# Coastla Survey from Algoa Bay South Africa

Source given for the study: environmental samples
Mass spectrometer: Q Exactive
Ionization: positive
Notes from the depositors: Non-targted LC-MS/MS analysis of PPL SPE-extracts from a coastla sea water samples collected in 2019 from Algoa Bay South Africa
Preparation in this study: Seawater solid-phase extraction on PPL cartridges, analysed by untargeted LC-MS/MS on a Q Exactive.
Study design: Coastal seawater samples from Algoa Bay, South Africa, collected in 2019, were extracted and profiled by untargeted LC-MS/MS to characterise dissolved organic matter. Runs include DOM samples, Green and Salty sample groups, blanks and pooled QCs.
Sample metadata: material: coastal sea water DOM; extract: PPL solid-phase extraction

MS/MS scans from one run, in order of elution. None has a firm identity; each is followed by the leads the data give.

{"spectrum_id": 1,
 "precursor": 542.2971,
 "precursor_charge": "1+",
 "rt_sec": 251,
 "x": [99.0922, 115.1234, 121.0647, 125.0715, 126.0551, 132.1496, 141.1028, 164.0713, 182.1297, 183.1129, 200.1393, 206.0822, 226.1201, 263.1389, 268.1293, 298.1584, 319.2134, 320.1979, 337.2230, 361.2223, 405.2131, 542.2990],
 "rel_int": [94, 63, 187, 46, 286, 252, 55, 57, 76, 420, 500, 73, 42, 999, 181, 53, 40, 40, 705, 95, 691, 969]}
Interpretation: Small ions: 141.1028 C7H13N2O+, 132.1496 C6H18N3+, 126.0551 C6H8NO2+, 121.0647 C8H9O+, 115.1234 C6H15N2+, 99.0922 C5H11N2+. Ranked ion formulas (unconfirmed): C28H40N5O6+ 0.12. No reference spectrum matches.

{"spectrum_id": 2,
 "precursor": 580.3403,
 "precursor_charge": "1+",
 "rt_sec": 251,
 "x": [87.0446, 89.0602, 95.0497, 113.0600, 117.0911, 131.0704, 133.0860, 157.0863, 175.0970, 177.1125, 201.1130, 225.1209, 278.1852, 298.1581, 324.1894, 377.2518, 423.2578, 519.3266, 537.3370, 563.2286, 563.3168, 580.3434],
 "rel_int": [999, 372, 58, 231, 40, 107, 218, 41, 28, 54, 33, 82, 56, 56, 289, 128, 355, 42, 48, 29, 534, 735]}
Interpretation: Small ions: 133.0860 C6H13O3+, 131.0704 C6H11O3+, 113.0600 C6H9O2+, 95.0497 C6H7O+, 89.0602 C4H9O2+, 87.0446 C4H7O2+. Possible markers: 133.0860 (polyethylene glycol unit), 89.0602 (polyethylene glycol unit). No confident formula. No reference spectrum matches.

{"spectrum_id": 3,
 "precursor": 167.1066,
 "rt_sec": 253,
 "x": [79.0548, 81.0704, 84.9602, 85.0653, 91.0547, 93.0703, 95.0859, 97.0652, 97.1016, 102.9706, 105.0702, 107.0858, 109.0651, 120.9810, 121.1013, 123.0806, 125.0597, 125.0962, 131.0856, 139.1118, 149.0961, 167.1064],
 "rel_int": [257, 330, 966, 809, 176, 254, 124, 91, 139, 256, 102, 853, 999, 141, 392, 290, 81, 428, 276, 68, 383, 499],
 "ann": ["C6H7+ loss of C4H8O2", "C6H9+ loss of C4H6O2", "", "C5H9O+ loss of C5H6O", "C7H7+ loss of C3H8O2", "C7H9+ loss of C3H6O2", "C7H11+ loss of C3H4O2", "C6H9O+ loss of C4H6O", "C7H13+ loss of C3H2O2", "", "C8H9+ loss of C2H6O2", "C8H11+ loss of C2H4O2", "C7H9O+ loss of C3H6O", "", "C9H13+ loss of CH2O2", "C8H11O+ loss of C2H4O", "C7H9O2+ loss of C3H6", "C8H13O+ loss of C2H2O", "C10H11+ loss of 2 H2O", "C9H15O+ loss of CO", "C10H13O+ loss of H2O", "C10H15O2+ (precursor)"]}
Interpretation: C10H15O2+; most likely C10H14O2 as [M+H]+. No structure assigned.

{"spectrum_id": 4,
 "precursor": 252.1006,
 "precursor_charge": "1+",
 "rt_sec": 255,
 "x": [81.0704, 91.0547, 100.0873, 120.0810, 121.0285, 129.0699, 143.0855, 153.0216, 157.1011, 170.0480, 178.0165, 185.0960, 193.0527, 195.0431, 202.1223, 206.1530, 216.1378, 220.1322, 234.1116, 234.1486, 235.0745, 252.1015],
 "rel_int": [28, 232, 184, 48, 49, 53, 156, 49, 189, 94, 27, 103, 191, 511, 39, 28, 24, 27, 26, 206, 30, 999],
 "ann": ["C6H9+", "C7H7+", "C4H10N3+", "C8H10N+", "", "", "", "C7H6ClN2+ loss of C4H9N3", "", "C7H9ClN3+ loss of C4H6N2", "C8H5ClN3+ loss of C3H10N2", "C11H11N3+•", "C10H10ClN2+ loss of CH5N3", "C8H8ClN4+ loss of C3H7N", "", "", "", "", "", "", "C11H12ClN4+ loss of NH3", "C11H15ClN5+ (precursor)"]}
Interpretation: [M+H]+ of C11H14ClN5, probably Cycloguanil, CC1(C)N=C(N)N=C(N)N1c1ccc(Cl)cc1.
Candidates for C11H14ClN5 [M+H]+, with the chance of each: Cycloguanil, CC1(C)N=C(N)N=C(N)N1c1ccc(Cl)cc1 77%; 1-(3-chlorophenyl)-6,6-dimethyl-1,3,5-triazine-2,4-diamine, CC1(C)N=C(N)N=C(N)N1c1cccc(Cl)c1 12%; CC1(C)N=C(N)N=C(Nc2ccc(Cl)cc2)N1 4%; something else 7%

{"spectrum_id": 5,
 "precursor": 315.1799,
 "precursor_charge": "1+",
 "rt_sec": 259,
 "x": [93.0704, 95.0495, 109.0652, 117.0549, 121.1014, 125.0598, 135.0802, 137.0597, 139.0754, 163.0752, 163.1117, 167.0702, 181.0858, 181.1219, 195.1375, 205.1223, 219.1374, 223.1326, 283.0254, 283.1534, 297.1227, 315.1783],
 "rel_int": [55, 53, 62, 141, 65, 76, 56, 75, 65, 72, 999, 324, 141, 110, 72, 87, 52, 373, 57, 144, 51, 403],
 "ann": ["C7H9+", "C6H7O+", "C7H9O+", "C5H9O3+", "C9H13+", "C7H9O2+", "C9H11O+", "C8H9O2+", "C8H11O2+", "C10H11O2+", "C11H15O+", "C9H11O3+", "C10H13O3+", "C11H17O2+", "C12H19O2+", "C13H17O2+", "C14H19O2+ loss of C2H8O4", "C13H19O3+ loss of C3H8O3", "", "", "", "C16H27O6+ (precursor)"]}
Interpretation: Best ion formula, uncertain: C16H27O6+.

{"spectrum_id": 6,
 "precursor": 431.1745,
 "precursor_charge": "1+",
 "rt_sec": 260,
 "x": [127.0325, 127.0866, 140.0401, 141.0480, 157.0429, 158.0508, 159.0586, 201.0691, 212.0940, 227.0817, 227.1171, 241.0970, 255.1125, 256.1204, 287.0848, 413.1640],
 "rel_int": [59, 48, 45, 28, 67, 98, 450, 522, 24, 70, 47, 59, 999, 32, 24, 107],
 "ann": ["C5H7N2S+", "C6H11N2O+", "", "", "C6H9N2OS+", "", "C6H11N2OS+", "C8H13N2O2S+", "", "", "C6H19N4O3S+", "", "", "", "", "C21H25N4O3S+ loss of H2O"]}
Interpretation: Best ion formula, uncertain: C21H27N4O4S+.

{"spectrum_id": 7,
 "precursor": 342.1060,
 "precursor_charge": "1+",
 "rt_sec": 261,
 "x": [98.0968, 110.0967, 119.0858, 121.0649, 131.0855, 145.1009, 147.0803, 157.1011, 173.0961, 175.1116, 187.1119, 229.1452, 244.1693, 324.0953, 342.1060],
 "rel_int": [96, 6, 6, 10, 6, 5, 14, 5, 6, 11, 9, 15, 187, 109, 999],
 "ann": ["C6H12N+", "", "", "C8H9O+", "", "", "C10H11O+", "", "", "C12H15O+", "C13H15O+", "", "C16H22NO+ loss of H3BrO", "C16H23BrNO+ loss of H2O", "C16H25BrNO2+ (precursor)"]}
Interpretation: Best ion formula, uncertain: C16H25BrNO2+.
Candidates for C16H24BrNO2 [M+H]+, with the chance of each: 4-(2-bromo-5-ethoxyphenyl)-1,2,5-trimethylpiperidin-4-ol, CCOc1ccc(Br)c(C2(O)CC(C)N(C)CC2C)c1 37%; CC(O)c1ccc(Br)cc1OCCC1CCCCN1C 12%; CC(O)c1cc(Br)ccc1OCCC1CCCCN1C 8%; something else 43%

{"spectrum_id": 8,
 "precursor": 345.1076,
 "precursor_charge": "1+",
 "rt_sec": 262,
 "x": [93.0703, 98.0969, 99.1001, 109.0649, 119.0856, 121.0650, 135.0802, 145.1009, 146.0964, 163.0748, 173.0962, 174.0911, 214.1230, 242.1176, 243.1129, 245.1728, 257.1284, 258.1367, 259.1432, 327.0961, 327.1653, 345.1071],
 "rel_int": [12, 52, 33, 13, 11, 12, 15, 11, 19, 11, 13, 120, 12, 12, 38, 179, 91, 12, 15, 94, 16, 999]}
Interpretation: Small ions: 146.0964 C10H12N+, 145.1009 C11H13+, 121.0650 C8H9O+, 119.0856 C9H11+, 109.0649 C7H9O+, 98.0969 C6H12N+, 93.0703 C7H9+. No confident formula. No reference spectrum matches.

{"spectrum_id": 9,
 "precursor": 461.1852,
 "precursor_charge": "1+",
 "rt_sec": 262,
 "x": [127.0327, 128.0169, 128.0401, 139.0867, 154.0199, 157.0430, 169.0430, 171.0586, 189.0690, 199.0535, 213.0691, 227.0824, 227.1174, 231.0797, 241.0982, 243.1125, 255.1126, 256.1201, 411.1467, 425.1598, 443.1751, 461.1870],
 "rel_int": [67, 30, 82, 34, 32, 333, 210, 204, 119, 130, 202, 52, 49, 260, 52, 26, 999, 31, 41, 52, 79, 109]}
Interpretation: Ranked ion formulas (unconfirmed): C22H29N4O5S+ 0.67. If right, neutral C22H28N4O5S, [M+H]+. Assuming C22H29N4O5S+: assigned ions: 443.1751 C22H27N4O4S+, 231.0797 C9H15N2O3S+, 227.0824 C13H11N2O2+, 213.0691 C9H13N2O2S+, 199.0535 C8H11N2O2S+, 189.0690 C7H13N2O2S+, 171.0586 C7H11N2OS+, 169.0430 C7H9N2OS+, 157.0430 C6H9N2OS+, 127.0327 C5H7N2S+. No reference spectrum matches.

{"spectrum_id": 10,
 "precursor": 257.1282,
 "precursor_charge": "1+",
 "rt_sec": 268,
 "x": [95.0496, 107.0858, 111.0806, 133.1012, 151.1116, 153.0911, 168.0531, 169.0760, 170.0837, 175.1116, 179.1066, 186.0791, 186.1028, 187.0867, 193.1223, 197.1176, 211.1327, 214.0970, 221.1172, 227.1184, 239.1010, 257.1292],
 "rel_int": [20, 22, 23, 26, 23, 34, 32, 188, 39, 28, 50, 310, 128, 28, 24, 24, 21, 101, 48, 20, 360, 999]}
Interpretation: Small ions: 151.1116 C10H15O+, 133.1012 C10H13+, 111.0806 C7H11O+, 107.0858 C8H11+, 95.0496 C6H7O+. No confident formula. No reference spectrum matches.

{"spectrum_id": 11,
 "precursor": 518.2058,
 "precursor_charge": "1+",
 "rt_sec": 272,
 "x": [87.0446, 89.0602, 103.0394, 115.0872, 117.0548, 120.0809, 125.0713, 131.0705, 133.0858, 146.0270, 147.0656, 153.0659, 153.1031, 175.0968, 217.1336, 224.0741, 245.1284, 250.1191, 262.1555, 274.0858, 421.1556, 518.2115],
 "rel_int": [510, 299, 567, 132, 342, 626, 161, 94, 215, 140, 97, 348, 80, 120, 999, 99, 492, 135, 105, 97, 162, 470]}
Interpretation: Small ions: 153.1031 C8H13N2O+, 153.0659 C7H9N2O2+, 147.0656 C6H11O4+, 133.0858 C6H13O3+, 131.0705 C6H11O3+, 125.0713 C6H9N2O+, 120.0809 C8H10N+, 117.0548 C5H9O3+, 115.0872 C5H11N2O+, 103.0394 C4H7O3+, 89.0602 C4H9O2+, 87.0446 C4H7O2+. Possible markers: 133.0858 (polyethylene glycol unit), 120.0809 (phenylalanine immonium), 89.0602 (polyethylene glycol unit). No confident formula. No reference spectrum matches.

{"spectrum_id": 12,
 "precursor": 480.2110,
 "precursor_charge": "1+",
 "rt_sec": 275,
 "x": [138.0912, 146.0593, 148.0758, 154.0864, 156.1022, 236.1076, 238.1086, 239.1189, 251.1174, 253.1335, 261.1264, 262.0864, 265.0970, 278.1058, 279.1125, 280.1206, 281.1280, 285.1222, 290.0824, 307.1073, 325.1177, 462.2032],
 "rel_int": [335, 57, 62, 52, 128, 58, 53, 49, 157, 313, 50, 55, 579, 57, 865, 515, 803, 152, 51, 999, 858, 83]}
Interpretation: Small ions: 156.1022 C8H14NO2+, 154.0864 C8H12NO2+, 138.0912 C8H12NO+. Ranked ion formulas (unconfirmed): C26H30N3O6+ 0.09. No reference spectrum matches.

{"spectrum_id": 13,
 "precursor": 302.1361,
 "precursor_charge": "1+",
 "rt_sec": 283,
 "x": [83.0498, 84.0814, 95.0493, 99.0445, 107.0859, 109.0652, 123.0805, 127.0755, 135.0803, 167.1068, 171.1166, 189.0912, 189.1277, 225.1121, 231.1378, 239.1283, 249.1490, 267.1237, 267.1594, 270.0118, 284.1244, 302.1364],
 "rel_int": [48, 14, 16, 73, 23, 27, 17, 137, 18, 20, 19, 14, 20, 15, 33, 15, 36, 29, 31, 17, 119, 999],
 "ann": ["C5H7O+", "C5H10N+", "C6H7O+", "C5H7O2+", "C8H11+", "C7H9O+", "C8H11O+", "C7H11O2+", "C9H11O+", "C10H15O2+", "C13H15+", "C12H13O2+", "C13H17O+", "C12H17O4+ loss of C3H4NNa", "C15H19O2+ loss of H2NNaO2", "C13H19O4+ loss of C2H2NNa", "C15H21O3+ loss of NNaO", "", "", "", "", "C15H21NNaO4+ (precursor)"]}
Interpretation: Best ion formula, uncertain: C15H21NNaO4+.

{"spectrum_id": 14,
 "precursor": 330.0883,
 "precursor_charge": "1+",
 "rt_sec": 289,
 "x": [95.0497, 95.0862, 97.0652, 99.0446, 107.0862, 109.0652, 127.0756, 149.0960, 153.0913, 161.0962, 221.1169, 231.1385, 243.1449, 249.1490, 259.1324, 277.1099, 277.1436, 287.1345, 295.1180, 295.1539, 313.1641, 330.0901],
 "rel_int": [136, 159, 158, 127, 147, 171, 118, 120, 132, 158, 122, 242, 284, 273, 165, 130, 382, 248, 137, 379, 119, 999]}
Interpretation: Small ions: 149.0960 C10H13O+, 127.0756 C7H11O2+, 109.0652 C7H9O+, 107.0862 C8H11+, 99.0446 C5H7O2+, 97.0652 C6H9O+, 95.0862 C7H11+, 95.0497 C6H7O+. No confident formula. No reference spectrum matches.

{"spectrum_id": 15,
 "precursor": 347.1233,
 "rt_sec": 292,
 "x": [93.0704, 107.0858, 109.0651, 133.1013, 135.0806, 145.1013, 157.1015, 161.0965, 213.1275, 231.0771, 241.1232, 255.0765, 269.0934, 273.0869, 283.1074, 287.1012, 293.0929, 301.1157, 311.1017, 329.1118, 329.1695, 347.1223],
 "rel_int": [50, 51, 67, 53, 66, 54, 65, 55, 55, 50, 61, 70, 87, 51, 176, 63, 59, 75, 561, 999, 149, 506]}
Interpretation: Ion formula C17H19N2O6+; adduct and structure open.

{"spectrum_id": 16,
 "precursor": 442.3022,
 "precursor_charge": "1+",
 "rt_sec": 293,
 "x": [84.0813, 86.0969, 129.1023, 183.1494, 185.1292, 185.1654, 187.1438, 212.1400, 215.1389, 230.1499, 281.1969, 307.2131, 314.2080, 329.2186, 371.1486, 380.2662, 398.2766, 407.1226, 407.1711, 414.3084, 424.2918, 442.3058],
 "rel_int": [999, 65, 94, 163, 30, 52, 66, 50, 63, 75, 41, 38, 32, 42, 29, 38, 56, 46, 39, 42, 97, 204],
 "ann": ["C5H10N+", "C5H12N+", "C6H13N2O+", "C10H19N2O+", "", "C10H21N2O+", "C9H19N2O2+", "C10H18N3O2+", "C10H19N2O3+", "C10H20N3O3+", "C14H25N4O2+", "", "", "C15H29N4O4+", "", "", "C19H36N5O4+ loss of C2H4O", "", "", "C20H40N5O4+ loss of CO", "C21H38N5O4+ loss of H2O", "C21H40N5O5+ (precursor)"]}
Interpretation: C21H40N5O5+; most likely C21H39N5O5 as [M+H]+. No structure assigned.
Candidates for C21H39N5O5 [M+H]+, with the chance of each: CC(C)CC1NC(=O)C(C(C)C)NC(=O)C(CCCCN)NC(=O)C(C(C)O)NC1=O (in silico) 5%; CC(C)CC1NC(=O)C(C(C)O)NC(=O)C(CCCCN)NC(=O)C(C(C)C)NC1=O (in silico) 5%; something else 90%

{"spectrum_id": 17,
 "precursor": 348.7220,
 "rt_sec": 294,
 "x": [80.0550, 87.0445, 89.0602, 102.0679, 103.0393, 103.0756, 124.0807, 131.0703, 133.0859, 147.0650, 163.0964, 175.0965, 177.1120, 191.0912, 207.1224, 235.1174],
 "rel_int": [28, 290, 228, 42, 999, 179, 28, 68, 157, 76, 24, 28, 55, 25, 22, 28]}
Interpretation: Small ions: 133.0859 C6H13O3+, 131.0703 C6H11O3+, 103.0756 C5H11O2+, 103.0393 C4H7O3+, 89.0602 C4H9O2+, 87.0445 C4H7O2+. Possible markers: 133.0859 (polyethylene glycol unit), 89.0602 (polyethylene glycol unit). No confident formula. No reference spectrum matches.

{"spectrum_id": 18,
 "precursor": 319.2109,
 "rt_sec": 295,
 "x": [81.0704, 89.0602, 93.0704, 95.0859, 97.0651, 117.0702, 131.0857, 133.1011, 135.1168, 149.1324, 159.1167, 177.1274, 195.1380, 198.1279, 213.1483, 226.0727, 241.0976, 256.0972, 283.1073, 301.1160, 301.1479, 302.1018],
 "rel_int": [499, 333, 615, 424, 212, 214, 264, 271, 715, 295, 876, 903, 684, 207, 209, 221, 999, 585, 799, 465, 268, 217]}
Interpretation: Small ions: 149.1324 C11H17+, 135.1168 C10H15+, 133.1011 C10H13+, 131.0857 C10H11+, 117.0702 C9H9+, 97.0651 C6H9O+, 95.0859 C7H11+, 93.0704 C7H9+, 89.0602 C4H9O2+, 81.0704 C6H9+. Possible markers: 89.0602 (polyethylene glycol unit). No confident formula. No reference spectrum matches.

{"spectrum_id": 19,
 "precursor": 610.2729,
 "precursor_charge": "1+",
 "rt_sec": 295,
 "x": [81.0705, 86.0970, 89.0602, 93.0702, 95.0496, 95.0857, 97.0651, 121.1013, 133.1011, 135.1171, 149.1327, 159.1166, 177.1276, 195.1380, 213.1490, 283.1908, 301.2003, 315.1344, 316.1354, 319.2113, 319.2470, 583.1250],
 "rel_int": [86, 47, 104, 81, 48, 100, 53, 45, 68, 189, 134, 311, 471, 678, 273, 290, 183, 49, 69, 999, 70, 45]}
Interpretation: Small ions: 159.1166 C12H15+, 149.1327 C11H17+, 135.1171 C10H15+, 133.1011 C10H13+, 97.0651 C6H9O+, 95.0857 C7H11+, 93.0702 C7H9+, 89.0602 C4H9O2+, 81.0705 C6H9+. No confident formula. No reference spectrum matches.

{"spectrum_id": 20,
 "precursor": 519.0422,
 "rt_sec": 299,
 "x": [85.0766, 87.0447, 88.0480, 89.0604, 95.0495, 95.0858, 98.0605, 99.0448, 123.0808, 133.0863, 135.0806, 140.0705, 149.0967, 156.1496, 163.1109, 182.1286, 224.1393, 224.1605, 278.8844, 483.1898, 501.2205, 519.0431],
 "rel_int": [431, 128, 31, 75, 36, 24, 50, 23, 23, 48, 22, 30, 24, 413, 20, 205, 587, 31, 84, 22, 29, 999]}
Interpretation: Small ions: 156.1496 C8H18N3+, 140.0705 C7H10NO2+, 133.0863 C6H13O3+, 98.0605 C5H8NO+, 95.0495 C6H7O+, 89.0604 C4H9O2+, 87.0447 C4H7O2+, 85.0766 C4H9N2+. No confident formula. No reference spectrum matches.

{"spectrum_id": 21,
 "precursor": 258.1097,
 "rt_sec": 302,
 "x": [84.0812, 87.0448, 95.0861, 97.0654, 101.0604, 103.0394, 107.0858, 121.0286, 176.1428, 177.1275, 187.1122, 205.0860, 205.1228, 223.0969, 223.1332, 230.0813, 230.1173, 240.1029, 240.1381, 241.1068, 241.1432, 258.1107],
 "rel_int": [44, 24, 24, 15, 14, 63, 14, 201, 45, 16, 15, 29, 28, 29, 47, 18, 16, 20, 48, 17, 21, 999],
 "ann": ["C5H10N+", "C4H7O2+", "C7H11+", "C6H9O+", "C5H9O2+", "C4H7O3+", "C8H11+", "C7H5O2+", "", "C12H17O+ loss of CNNaO2", "C13H15O+ loss of H2NNaO2", "C12H13O3+ loss of CH4NNa", "C13H17O2+ loss of NNaO", "", "", "", "", "", "", "", "", "C13H17NNaO3+ (precursor)"]}
Interpretation: C13H17NNaO3+; most likely C13H17NO3 as [M+Na]+. No structure assigned.
Candidates for C13H17NO3 [M+Na]+, with the chance of each: CC(C)(C)c1ccc(C(=O)NCC(=O)O)cc1 10%; something else 90%

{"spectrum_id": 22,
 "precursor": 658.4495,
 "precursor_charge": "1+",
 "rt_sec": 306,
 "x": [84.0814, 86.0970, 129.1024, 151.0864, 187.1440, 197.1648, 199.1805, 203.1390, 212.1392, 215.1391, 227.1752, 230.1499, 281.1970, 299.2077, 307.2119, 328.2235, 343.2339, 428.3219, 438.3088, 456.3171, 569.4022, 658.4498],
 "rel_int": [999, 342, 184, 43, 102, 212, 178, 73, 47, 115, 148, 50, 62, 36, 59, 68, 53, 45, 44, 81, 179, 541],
 "ann": ["C5H10N+", "C5H12N+", "C6H13N2O+", "C8H11N2O+", "C9H19N2O2+", "C11H21N2O+", "C11H23N2O+", "C9H19N2O3+", "C10H18N3O2+", "C10H19N2O3+", "C12H23N2O2+", "C10H20N3O3+", "", "", "C15H31O6+", "C16H30N3O4+", "C16H31N4O4+", "", "C22H40N5O4+", "C22H42N5O5+", "C28H53N6O6+ loss of C3H7NO2", "C31H60N7O8+ (precursor)"]}
Interpretation: Best ion formula, uncertain: C31H60N7O8+.
